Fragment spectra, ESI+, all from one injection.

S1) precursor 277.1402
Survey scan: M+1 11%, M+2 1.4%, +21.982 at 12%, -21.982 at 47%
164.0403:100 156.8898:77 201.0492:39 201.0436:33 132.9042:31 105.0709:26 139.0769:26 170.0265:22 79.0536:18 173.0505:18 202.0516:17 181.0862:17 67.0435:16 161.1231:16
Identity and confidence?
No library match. Formula: undetermined. RT = 7.6 min Collision energy 15.

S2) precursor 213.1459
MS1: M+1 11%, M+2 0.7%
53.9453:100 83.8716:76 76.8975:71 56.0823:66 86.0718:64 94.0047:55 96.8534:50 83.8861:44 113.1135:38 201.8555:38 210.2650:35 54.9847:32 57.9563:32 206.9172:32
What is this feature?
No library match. Formula: undetermined. RT = 7.1 min Collision energy 15.

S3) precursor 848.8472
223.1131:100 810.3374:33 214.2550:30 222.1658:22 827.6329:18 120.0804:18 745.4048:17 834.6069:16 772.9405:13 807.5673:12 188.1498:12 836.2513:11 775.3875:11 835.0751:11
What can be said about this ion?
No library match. Formula: undetermined. The spectrum may be mixed. RT = 6.6 min Collision energy 15.

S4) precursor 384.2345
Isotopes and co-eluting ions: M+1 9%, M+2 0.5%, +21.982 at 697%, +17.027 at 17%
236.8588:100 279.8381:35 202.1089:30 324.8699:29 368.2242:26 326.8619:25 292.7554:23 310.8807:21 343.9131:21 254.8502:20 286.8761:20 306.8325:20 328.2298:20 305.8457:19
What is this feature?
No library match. Formula: undetermined. RT = 4.9 min Collision energy 15.

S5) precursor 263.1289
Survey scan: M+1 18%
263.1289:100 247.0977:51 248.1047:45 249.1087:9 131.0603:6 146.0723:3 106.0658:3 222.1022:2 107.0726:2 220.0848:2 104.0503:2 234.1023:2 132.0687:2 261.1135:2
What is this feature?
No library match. Formula candidates: C16H15N4+, score 0.90. Top candidate: [M+H]+ of C16H14N4. If C16H15N4+: peaks explained: 247.0977 C15H11N4+, 222.1022 C14H12N3+, 146.0723 C8H8N3+, 131.0603 C8H7N2+, 106.0658 C7H8N+, 104.0503 C7H6N+. RT = 7.6 min Collision energy 15.

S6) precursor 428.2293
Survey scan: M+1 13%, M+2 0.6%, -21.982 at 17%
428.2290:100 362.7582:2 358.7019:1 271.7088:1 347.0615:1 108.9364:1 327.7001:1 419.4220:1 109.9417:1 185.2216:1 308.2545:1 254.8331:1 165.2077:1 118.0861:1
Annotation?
Likely multiply charged ion. This ion alone may not settle the call. Estimated probability 0.90. RT = 5.5 min Collision energy 15.

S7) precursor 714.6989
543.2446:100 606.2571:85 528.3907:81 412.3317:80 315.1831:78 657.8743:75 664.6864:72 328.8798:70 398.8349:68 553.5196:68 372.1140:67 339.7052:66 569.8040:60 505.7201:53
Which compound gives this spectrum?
Likely multiply charged ion. This ion alone may not settle the call. Estimated probability 0.90. The spectrum may be mixed. RT = 5.7 min Collision energy 15.

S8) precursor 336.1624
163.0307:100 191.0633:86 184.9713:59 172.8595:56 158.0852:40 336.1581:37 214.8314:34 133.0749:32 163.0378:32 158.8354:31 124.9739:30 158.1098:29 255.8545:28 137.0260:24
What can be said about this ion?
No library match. Formula: undetermined. RT = 6.0 min Collision energy 15.

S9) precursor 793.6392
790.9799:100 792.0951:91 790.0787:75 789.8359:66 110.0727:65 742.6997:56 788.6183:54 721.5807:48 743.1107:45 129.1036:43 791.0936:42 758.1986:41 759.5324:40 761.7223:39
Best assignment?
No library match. Formula: undetermined. The spectrum may be mixed. RT = 6.2 min Collision energy 15.

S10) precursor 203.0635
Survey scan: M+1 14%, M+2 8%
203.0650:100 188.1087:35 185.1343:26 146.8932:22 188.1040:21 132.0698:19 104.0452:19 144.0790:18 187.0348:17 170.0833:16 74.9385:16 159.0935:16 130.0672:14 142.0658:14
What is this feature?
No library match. Formula: undetermined. RT = 5.2 min Collision energy 15.

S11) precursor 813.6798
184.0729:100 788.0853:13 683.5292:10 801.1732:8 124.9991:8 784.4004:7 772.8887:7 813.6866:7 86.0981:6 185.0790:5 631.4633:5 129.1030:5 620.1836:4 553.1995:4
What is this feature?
Likely formula C47H93N2O6P ([M+H]+, ion C47H94N2O6P+). Estimated probability 0.75. The spectrum may be mixed. RT = 6.9 min Collision energy 15.
Assigned peaks: 813.6866: C47H94N2O6P+ (precursor); 683.5292: C39H74NO6P+•; 184.0729: C5H15NO4P+; 129.1030: C6H13N2O+

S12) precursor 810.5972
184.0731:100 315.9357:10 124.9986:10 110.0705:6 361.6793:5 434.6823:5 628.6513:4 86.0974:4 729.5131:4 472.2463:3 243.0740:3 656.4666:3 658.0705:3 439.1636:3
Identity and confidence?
Likely the lipid PC 38:4 (C46H84NO8P, [M+H]+). Estimated probability 0.75. The spectrum may be mixed. RT = 7.1 min Collision energy 15.
Assigned peaks: 184.0731: C5H15NO4P+

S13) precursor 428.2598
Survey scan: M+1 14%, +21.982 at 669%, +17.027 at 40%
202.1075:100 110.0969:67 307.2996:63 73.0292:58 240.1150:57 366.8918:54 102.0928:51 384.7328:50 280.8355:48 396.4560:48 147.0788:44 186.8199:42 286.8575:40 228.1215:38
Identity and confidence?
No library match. Formula: undetermined. RT = 5.9 min Collision energy 15.

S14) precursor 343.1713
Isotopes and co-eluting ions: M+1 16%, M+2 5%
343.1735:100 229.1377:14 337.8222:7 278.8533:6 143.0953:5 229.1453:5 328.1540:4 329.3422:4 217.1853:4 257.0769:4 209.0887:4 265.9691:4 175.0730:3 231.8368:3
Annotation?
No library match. Formula: undetermined. RT = 7.0 min Collision energy 15.

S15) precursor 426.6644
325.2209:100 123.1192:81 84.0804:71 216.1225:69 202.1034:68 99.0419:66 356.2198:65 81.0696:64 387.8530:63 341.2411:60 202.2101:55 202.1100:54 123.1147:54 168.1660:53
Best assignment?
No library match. Formula: undetermined. The spectrum may be mixed. RT = 5.8 min Collision energy 15.

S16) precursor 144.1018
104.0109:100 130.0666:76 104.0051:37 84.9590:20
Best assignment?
Tentative composition C7H14NO2+. Much of the strong signal is not assigned to this ion. The spectrum may be mixed. RT = 5.7 min Collision energy 15.

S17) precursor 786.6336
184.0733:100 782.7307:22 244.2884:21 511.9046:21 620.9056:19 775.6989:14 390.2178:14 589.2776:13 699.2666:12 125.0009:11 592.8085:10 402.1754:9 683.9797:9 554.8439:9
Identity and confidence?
Tentative composition C45H89NO7P+. The spectrum may be mixed. RT = 6.2 min Collision energy 15.

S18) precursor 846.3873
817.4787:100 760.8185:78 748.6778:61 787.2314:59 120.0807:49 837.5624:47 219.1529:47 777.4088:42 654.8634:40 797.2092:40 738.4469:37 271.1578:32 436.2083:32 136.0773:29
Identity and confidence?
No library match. Formula: undetermined. The spectrum may be mixed. RT = 6.7 min Collision energy 15.

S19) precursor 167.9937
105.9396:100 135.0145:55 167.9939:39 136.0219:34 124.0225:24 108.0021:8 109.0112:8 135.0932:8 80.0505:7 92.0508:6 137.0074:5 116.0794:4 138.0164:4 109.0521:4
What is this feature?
Tentative composition C7H6NS2+. Estimated probability 0.90. The spectrum may be mixed. RT = 6.5 min Collision energy 15.
Assigned peaks: 167.9939: C7H6NS2+ (precursor); 136.0219: C7H6NS+ (loss of S); 135.0145: C7H5NS+•; 124.0225: C6H6NS+ (loss of CS); 109.0112: C6H5S+ (loss of CHNS)

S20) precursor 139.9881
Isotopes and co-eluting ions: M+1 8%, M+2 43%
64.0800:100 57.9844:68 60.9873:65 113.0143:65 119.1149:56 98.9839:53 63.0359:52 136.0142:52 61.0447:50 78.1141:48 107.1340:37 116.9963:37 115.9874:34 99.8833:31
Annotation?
Likely inorganic or metal-containing ion. This scan alone may not settle the call. Estimated probability 0.78. RT = 5.7 min Collision energy 15.

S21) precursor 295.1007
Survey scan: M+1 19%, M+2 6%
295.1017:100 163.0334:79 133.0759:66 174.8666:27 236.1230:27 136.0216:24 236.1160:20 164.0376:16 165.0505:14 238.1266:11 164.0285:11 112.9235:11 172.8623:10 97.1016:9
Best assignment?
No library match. Formula: undetermined. RT = 7.5 min Collision energy 15.

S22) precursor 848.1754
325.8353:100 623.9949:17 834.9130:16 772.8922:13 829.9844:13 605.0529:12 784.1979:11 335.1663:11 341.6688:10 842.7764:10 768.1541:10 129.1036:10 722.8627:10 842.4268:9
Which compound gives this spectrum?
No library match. Formula: undetermined. The spectrum may be mixed. RT = 6.9 min Collision energy 15.

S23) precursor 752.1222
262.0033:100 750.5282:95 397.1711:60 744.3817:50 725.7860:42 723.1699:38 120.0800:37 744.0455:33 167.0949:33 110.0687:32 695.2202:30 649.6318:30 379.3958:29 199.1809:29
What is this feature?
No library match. Formula: undetermined. The spectrum may be mixed. RT = 6.1 min Collision energy 15.

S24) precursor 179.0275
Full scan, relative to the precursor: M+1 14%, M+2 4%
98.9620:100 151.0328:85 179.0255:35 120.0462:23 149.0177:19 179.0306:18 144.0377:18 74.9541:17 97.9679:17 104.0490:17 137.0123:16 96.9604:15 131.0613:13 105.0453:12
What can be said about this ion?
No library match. Formula: undetermined. Mass differences fit CO to 151.0328, CH2O to 149.0177. RT = 6.9 min Collision energy 15.

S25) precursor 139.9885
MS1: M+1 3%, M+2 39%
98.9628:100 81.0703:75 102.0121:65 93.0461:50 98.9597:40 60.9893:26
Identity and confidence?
Likely inorganic or metal-containing ion. This scan alone may not settle the call. Estimated probability 0.74. RT = 6.1 min Collision energy 15.

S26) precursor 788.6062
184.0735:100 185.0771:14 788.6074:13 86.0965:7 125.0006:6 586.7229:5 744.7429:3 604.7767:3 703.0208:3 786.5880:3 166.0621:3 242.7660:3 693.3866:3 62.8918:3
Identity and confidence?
Tentative composition C44H85NO8P+. What was isolated is the M+2 isotope of that ion. Estimated probability 0.77. The spectrum may be mixed. RT = 7.1 min Collision energy 15.

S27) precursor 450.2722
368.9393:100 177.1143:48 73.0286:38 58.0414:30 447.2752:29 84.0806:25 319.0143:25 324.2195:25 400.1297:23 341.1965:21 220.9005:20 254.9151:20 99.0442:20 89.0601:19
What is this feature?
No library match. Formula: undetermined. The spectrum may be mixed. RT = 6.0 min Collision energy 15.

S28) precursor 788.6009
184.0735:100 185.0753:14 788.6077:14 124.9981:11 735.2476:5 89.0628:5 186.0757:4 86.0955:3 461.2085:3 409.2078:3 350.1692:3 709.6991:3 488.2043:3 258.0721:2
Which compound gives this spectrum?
Tentative composition C44H85NO8P+. What was isolated is the M+2 isotope of that ion. Estimated probability 0.53. The spectrum may be mixed. RT = 7.5 min Collision energy 15.

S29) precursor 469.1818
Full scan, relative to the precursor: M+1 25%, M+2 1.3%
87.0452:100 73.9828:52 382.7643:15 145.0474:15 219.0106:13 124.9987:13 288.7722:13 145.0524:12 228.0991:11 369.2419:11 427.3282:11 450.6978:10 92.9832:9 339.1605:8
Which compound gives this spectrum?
Tentative composition C24H30NaO8+. Estimated probability 0.61. RT = 7.6 min Collision energy 15.
Assigned peaks: 339.1605: C21H23O4+; 228.0991: C11H16O5+•; 219.0106: C5H8NaO8+; 145.0474: C4H10NaO4+; 92.9832: CHO5+; 87.0452: C4H7O2+

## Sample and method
Mass spectrometer: Waters SYNAPT G2-S
